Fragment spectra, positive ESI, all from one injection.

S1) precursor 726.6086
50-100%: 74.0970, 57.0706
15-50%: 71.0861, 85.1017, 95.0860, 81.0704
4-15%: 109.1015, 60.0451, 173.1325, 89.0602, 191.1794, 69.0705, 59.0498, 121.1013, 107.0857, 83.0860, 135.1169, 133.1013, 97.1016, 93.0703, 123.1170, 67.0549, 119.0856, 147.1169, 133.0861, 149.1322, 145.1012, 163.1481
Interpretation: Fragments with one fitting formula: 119.0856 C9H11+, 109.1015 C8H13+, 107.0857 C8H11+, 97.1016 C7H13+, 95.0860 C7H11+, 93.0703 C7H9+, 89.0602 C4H9O2+, 85.1017 C6H13+, 83.0860 C6H11+, 81.0704 C6H9+. tR 11.9 min.

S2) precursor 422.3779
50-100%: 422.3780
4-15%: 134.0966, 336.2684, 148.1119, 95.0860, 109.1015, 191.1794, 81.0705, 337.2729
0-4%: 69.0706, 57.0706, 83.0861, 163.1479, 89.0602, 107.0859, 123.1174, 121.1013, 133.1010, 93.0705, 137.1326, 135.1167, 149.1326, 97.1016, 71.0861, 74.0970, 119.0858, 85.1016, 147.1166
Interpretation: Composition C30H48N+; not identified further. This scan alone may not settle the call. tR 11.8 min.
Fragment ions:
57.0706 = C4H9+
69.0706 = C5H9+
71.0861 = C5H11+
74.0970 = C4H12N+
81.0705 = C6H9+
83.0861 = C6H11+
85.1016 = C6H13+
93.0705 = C7H9+
95.0860 = C7H11+
97.1016 = C7H13+
107.0859 = C8H11+
109.1015 = C8H13+
119.0858 = C9H11+
134.0966 = C9H12N+
137.1326 = C10H17+
148.1119 = C10H14N+
163.1479 = C12H19+
191.1794 = C14H23+
336.2684 = C24H34N+ (loss of C6H14)
422.3780 = C30H48N+ precursor

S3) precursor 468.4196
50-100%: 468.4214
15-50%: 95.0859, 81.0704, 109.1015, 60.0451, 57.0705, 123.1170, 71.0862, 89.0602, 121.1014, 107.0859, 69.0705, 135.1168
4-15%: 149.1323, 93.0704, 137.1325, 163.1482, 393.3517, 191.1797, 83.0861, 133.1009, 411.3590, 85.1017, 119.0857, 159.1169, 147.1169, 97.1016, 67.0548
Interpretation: Fragments with one fitting formula: 163.1482 C12H19+, 137.1325 C10H17+, 119.0857 C9H11+, 109.1015 C8H13+, 107.0859 C8H11+, 97.1016 C7H13+, 95.0859 C7H11+, 93.0704 C7H9+, 89.0602 C4H9O2+, 85.1017 C6H13+, 83.0861 C6H11+, 81.0704 C6H9+. Possible markers: 89.0602 (polyethylene glycol unit). tR 11.9 min.

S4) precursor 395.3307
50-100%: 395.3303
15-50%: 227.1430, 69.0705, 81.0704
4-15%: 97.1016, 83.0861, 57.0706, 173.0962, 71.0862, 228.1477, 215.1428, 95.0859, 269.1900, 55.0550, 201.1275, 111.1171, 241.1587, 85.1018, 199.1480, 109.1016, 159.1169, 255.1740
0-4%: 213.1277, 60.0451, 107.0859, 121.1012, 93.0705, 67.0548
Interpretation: Tentative composition C28H43O+. tR 11.9 min.
Fragment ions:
55.0550 = C4H7+
57.0706 = C4H9+
67.0548 = C5H7+
69.0705 = C5H9+
71.0862 = C5H11+
81.0704 = C6H9+
83.0861 = C6H11+
85.1018 = C6H13+
93.0705 = C7H9+
95.0859 = C7H11+
97.1016 = C7H13+
107.0859 = C8H11+
109.1016 = C8H13+
111.1171 = C8H15+
173.0962 = C12H13O+
199.1480 = C15H19+ (loss of C13H24O)
201.1275 = C14H17O+ (loss of C14H26)
213.1277 = C15H17O+ (loss of C13H26)
215.1428 = C15H19O+ (loss of C13H24)
227.1430 = C16H19O+ (loss of C12H24)
241.1587 = C17H21O+ (loss of C11H22)
255.1740 = C18H23O+ (loss of C10H20)
269.1900 = C19H25O+ (loss of C9H18)
395.3303 = C28H43O+ precursor

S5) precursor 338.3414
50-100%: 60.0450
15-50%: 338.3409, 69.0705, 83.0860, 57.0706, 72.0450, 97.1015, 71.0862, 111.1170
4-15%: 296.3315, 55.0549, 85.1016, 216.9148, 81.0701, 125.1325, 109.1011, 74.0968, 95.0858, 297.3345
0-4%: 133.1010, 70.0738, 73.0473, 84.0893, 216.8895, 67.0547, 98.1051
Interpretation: C22H44NO+; most likely C22H43NO as [M+H]+. No structure assigned. tR 11.9 min.
Fragment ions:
55.0549 = C4H7+
57.0706 = C4H9+
60.0450 = C2H6NO+
69.0705 = C5H9+
71.0862 = C5H11+
72.0450 = C3H6NO+
74.0968 = C4H12N+
81.0701 = C6H9+
83.0860 = C6H11+
85.1016 = C6H13+
95.0858 = C7H11+
97.1015 = C7H13+
109.1011 = C8H13+
111.1170 = C8H15+
125.1325 = C9H17+
296.3315 = C20H42N+ (loss of C2H2O)
338.3409 = C22H44NO+ precursor
Possible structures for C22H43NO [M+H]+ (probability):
N-[(E,7R,11R)-3,7,11,15-tetramethylhexadec-2-enyl]acetamide, CC(=O)NCC=C(C)CCCC(C)CCCC(C)CCCC(C)C 28%
CCCCCCCCC=CCCCCCCCCCCNC(C)=O (in silico) 8%
other 64%

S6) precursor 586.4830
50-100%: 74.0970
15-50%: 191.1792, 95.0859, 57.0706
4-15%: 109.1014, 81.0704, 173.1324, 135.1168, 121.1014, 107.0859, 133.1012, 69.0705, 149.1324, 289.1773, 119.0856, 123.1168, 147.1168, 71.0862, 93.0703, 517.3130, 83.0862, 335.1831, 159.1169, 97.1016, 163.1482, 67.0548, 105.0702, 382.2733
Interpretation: Fragments with one fitting formula: 119.0856 C9H11+, 109.1014 C8H13+, 107.0859 C8H11+, 97.1016 C7H13+, 95.0859 C7H11+, 93.0703 C7H9+, 81.0704 C6H9+. tR 11.7 min.

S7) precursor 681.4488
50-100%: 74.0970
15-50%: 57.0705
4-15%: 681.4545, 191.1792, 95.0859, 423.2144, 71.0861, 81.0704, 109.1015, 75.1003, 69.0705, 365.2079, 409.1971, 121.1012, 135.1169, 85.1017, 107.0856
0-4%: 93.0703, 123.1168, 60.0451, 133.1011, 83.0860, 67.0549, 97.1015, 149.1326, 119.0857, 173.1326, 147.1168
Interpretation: Fragments with one fitting formula: 109.1015 C8H13+, 95.0859 C7H11+, 81.0704 C6H9+, 74.0970 C4H12N+. tR 11.9 min.

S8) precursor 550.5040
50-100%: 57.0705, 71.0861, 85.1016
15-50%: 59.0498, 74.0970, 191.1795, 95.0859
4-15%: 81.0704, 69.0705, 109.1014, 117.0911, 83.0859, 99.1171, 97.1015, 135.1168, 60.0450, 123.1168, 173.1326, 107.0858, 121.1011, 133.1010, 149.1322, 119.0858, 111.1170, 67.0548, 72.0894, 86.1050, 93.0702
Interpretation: Fragments with one fitting formula: 119.0858 C9H11+, 117.0911 C6H13O2+, 111.1170 C8H15+, 109.1014 C8H13+, 107.0858 C8H11+, 99.1171 C7H15+, 97.1015 C7H13+, 95.0859 C7H11+, 85.1016 C6H13+, 83.0859 C6H11+, 81.0704 C6H9+, 74.0970 C4H12N+. tR 11.9 min.

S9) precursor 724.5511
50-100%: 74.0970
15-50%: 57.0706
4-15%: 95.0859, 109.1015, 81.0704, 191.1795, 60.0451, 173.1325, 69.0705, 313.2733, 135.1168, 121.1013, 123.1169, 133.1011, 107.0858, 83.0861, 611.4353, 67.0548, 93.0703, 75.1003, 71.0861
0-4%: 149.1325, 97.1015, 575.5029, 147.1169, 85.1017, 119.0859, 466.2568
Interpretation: Fragments with one fitting formula: 109.1015 C8H13+, 95.0859 C7H11+. tR 11.9 min.

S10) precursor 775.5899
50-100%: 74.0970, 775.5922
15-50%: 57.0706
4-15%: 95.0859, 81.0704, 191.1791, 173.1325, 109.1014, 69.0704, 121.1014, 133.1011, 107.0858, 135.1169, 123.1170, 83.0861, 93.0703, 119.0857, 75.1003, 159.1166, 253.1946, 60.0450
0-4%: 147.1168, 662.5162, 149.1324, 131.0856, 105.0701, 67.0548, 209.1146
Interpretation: Tentative composition C41H84NaO11+. Another ion of the same compound would help confirm this. Some main peaks are unassigned, so the spectrum may be mixed. tR 11.9 min.

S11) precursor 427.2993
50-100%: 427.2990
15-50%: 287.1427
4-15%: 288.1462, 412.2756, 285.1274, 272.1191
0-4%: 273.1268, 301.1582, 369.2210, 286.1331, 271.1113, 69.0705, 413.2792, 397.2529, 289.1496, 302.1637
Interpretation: Tentative composition C31H39O+. tR 11.9 min.
Fragment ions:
69.0705 = C5H9+
271.1113 = C20H15O+ (loss of C11H24)
273.1268 = C20H17O+ (loss of C11H22)
285.1274 = C21H17O+ (loss of C10H22)
287.1427 = C21H19O+ (loss of C10H20)
301.1582 = C22H21O+ (loss of C9H18)
369.2210 = C27H29O+ (loss of C4H10)
412.2756 = C30H36O+•
427.2990 = C31H39O+ precursor

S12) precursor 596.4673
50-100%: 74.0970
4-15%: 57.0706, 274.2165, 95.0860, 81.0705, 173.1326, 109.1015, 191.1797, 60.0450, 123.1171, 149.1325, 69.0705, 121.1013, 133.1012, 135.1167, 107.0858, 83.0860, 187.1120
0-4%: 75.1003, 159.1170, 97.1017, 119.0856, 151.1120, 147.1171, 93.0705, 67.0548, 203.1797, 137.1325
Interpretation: Tentative composition C38H62NO4+. tR 11.8 min.
Fragment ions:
57.0706 = C4H9+
69.0705 = C5H9+
81.0705 = C6H9+
83.0860 = C6H11+
95.0860 = C7H11+
107.0858 = C8H11+
109.1015 = C8H13+
187.1120 = C13H15O+
191.1797 = C14H23+
274.2165 = C18H28NO+

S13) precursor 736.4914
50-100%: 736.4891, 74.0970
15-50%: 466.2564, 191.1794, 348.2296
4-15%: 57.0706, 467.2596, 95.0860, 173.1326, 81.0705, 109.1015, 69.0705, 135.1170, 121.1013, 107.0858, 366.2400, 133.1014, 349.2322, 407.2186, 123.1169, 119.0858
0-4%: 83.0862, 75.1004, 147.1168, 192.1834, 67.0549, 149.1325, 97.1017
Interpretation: Fragments with one fitting formula: 109.1015 C8H13+, 107.0858 C8H11+, 95.0860 C7H11+. tR 11.8 min.

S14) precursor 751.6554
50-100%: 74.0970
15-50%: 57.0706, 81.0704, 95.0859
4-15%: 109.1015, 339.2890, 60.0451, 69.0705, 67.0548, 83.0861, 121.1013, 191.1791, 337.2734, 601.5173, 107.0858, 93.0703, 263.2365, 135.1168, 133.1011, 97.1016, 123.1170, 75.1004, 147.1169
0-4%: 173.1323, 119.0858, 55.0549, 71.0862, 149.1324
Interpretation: Fragments with one fitting formula: 109.1015 C8H13+, 107.0858 C8H11+, 95.0859 C7H11+, 93.0703 C7H9+, 83.0861 C6H11+, 81.0704 C6H9+. tR 11.9 min.

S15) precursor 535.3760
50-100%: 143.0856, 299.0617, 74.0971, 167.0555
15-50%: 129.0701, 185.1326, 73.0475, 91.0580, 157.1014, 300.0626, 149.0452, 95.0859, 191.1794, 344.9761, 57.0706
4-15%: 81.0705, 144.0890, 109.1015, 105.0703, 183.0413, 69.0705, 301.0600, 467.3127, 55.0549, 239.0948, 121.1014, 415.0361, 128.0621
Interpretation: Fragments with one fitting formula: 143.0856 C11H11+, 129.0701 C10H9+, 109.1015 C8H13+, 105.0703 C8H9+, 95.0859 C7H11+. tR 11.7 min.

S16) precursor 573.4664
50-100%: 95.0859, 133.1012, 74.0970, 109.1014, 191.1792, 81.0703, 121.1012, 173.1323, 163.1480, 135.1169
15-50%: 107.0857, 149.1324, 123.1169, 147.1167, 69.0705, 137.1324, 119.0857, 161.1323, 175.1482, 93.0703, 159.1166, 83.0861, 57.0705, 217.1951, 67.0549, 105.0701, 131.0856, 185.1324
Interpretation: Tentative composition C40H61O2+. tR 11.9 min.
Fragment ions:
57.0705 = C4H9+
67.0549 = C5H7+
69.0705 = C5H9+
81.0703 = C6H9+
83.0861 = C6H11+
93.0703 = C7H9+
95.0859 = C7H11+
105.0701 = C8H9+
107.0857 = C8H11+
109.1014 = C8H13+
119.0857 = C9H11+
137.1324 = C10H17+
163.1480 = C12H19+
175.1482 = C13H19+
191.1792 = C14H23+
217.1951 = C16H25+

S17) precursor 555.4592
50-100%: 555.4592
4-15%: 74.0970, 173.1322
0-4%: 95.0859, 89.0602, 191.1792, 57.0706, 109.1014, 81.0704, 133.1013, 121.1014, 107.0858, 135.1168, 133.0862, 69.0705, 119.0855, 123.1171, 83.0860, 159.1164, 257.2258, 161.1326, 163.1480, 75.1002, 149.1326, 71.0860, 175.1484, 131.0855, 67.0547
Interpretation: Fragments with one fitting formula: 163.1480 C12H19+, 119.0855 C9H11+, 109.1014 C8H13+, 107.0858 C8H11+, 95.0859 C7H11+, 89.0602 C4H9O2+, 83.0860 C6H11+, 81.0704 C6H9+, 74.0970 C4H12N+, 71.0860 C5H11+, 67.0547 C5H7+. Possible markers: 89.0602 (polyethylene glycol unit). tR 11.9 min.

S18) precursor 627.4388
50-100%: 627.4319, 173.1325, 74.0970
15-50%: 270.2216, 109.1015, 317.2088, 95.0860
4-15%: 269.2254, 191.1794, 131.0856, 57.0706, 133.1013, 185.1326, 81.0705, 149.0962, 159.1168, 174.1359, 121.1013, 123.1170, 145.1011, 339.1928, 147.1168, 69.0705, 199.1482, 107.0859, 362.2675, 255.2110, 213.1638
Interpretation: Fragments with one fitting formula: 149.0962 C10H13O+, 109.1015 C8H13+, 107.0859 C8H11+, 95.0860 C7H11+. tR 11.7 min.

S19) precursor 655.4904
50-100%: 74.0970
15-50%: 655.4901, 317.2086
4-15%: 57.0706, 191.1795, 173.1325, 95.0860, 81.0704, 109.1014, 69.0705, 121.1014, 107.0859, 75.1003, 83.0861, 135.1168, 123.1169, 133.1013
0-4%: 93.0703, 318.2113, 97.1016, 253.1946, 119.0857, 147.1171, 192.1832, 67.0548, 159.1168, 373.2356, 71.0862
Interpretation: Tentative composition C39H68NaO6+. The call may need more than this one scan. Some main peaks are unassigned, so the spectrum may be mixed. tR 11.9 min.

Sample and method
Source given for the study: environmental samples
Instrument: Q Exactive HF
Preparation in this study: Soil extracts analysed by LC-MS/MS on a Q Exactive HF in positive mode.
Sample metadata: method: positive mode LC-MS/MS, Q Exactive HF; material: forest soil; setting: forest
Study: Tuebingen Forest Soil Meta-Metabolome
